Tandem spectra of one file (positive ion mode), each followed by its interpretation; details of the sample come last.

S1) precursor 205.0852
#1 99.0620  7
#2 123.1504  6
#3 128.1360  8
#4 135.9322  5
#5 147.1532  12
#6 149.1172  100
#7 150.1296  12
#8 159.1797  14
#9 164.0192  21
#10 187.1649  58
Composition C12H13O3+; not identified further. This scan alone may not settle the call. Much of the strong signal is not assigned to this ion. It comes off at 62.6 min.

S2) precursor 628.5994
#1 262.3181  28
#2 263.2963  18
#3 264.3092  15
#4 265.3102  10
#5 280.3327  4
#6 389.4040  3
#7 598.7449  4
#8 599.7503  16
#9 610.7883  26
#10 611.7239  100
Reads as inorganic or metal-containing ion. Confidence 0.80. It comes off at 62.7 min.

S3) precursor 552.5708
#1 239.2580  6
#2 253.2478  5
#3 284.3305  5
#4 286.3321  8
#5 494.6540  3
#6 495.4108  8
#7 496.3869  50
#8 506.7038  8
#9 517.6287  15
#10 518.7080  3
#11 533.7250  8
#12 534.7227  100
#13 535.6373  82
Ion formula probably C36H74NO2+. It comes off at 62.9 min.

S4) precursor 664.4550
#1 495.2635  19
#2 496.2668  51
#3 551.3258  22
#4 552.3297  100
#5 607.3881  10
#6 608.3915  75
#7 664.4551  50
Precursor loses C4H8 to 608.3915. Ion formula probably C42H64O4P+. What was isolated is the M+1 isotope of that ion. It comes off at 62.7 min.

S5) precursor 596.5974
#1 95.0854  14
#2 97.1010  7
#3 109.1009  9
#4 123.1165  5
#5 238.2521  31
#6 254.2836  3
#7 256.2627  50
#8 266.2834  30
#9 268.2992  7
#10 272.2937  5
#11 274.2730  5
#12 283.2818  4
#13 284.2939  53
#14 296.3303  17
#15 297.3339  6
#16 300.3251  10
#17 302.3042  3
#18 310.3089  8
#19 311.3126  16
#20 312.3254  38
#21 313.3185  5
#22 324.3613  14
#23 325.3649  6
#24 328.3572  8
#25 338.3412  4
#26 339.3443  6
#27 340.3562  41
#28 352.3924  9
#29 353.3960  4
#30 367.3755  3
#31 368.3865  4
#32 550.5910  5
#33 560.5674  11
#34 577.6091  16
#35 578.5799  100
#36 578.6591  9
Composition C38H78NO3+; not identified further. Class: Sphingolipids. Confidence 1.00. It comes off at 63.1 min.

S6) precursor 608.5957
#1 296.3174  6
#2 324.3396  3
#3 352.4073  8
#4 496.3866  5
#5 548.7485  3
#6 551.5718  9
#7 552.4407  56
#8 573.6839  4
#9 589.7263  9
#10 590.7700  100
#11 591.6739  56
Ion formula probably C39H78NO3+. It comes off at 63.5 min.

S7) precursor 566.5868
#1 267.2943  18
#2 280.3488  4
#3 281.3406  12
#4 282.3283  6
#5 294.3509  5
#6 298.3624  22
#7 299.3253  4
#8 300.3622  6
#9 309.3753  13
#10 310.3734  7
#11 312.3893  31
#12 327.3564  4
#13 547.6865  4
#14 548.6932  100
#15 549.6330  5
Composition C37H76NO2+; not identified further. This scan alone may not settle the call. Much of the strong signal is not assigned to this ion. It comes off at 63.1 min.

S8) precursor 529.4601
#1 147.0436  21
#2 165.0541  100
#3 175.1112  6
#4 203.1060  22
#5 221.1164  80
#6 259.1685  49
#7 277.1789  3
Tentatively CCCCCCCCCCCCCCCCCCOC(=O)C=Cc1cc(C(C)(C)C)c(O)c(C(C)(C)C)c1 or a related isomer (C35H60O3, [M+H]+). Class: Fatty Acyls. Confidence 0.52. It comes off at 63.7 min.
Ranked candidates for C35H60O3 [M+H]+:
CCCCCCCCCCCCCCCCCCOC(=O)C=Cc1cc(C(C)(C)C)c(O)c(C(C)(C)C)c1: 0.40
something else: 0.60

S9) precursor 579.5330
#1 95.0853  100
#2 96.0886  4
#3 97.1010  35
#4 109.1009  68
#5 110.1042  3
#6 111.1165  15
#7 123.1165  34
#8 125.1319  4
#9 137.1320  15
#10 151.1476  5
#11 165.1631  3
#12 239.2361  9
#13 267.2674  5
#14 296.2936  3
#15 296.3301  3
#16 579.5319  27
Ion formula probably C37H71O4+. It comes off at 63.7 min.

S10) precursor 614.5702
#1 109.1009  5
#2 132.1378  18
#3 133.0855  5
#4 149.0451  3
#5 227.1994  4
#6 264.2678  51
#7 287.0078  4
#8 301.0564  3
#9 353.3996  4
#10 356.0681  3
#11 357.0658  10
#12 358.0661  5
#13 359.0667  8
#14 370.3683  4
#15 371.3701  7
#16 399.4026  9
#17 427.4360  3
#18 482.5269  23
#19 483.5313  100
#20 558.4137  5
Precursor loses C5H8O4 to 482.5269. Ion formula probably C37H76NO5+. This scan alone may not settle the call. It comes off at 63.6 min.

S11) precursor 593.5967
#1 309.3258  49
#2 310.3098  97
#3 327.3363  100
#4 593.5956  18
Tentatively CCCCCCCCCCCCCCCCCC(=O)NCCNC(=O)CCCCCCCCCCCCCCCCC or a related isomer (C38H76N2O2, [M+H]+). Class: Fatty Acyls. Confidence 0.52. It comes off at 63.1 min.
Ranked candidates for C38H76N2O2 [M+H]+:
CCCCCCCCCCCCCCCCCC(=O)NCCNC(=O)CCCCCCCCCCCCCCCCC: 0.44
something else: 0.56

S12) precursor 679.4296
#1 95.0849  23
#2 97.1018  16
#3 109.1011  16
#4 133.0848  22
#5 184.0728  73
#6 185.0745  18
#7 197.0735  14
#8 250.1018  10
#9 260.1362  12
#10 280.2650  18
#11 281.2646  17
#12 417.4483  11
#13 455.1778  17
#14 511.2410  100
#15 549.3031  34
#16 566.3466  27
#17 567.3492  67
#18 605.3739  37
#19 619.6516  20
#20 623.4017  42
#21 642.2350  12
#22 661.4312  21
Low-mass fragments fit 109.1011 C8H13+, 97.1018 C7H13+, 95.0849 C7H11+. It comes off at 63.1 min.

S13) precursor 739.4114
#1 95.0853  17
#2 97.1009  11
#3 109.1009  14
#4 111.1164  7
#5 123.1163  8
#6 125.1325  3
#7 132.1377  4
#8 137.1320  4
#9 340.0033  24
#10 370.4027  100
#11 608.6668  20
Low-mass fragments fit 123.1163 C9H15+, 111.1164 C8H15+, 109.1009 C8H13+, 97.1009 C7H13+, 95.0853 C7H11+. It comes off at 63.7 min.

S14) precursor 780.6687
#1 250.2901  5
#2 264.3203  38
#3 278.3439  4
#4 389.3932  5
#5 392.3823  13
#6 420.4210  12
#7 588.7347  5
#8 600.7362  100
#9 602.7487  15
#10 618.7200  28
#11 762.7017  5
Composition C47H90NO7+; not identified further. This scan alone may not settle the call. Much of the strong signal is not assigned to this ion. It comes off at 63.0 min.

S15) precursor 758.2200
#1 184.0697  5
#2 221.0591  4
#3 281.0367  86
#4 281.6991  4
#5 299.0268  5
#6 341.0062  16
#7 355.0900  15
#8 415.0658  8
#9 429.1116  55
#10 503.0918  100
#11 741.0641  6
Reads as siloxane background ion. This scan alone may not settle the call. Confidence 0.93. It comes off at 63.5 min.

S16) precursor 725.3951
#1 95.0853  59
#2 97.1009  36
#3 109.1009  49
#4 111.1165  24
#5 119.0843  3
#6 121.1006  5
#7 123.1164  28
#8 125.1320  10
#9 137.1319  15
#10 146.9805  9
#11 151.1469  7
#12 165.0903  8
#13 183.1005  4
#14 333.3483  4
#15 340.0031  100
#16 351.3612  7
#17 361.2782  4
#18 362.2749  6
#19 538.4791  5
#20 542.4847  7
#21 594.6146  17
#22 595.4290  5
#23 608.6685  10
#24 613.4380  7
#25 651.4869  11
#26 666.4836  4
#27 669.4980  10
Low-mass fragments fit 123.1164 C9H15+, 111.1165 C8H15+, 109.1009 C8H13+, 97.1009 C7H13+, 95.0853 C7H11+. It comes off at 63.6 min.

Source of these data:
Organism or sample type: Homo sapiens
Mass spectrometer: LTQ Orbitrap Velos
Preparation in this study: MPLEx chloroform/methanol extraction of cells, lipid (organic) phase dried; LC-MS/MS lipidomics in positive mode on a C18 HSS T3 column, LTQ Orbitrap Velos.
Method: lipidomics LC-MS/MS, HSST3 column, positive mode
Material: primary lung fibroblasts
Time: 0 h
Treatment: mock infection (control)
Dataset: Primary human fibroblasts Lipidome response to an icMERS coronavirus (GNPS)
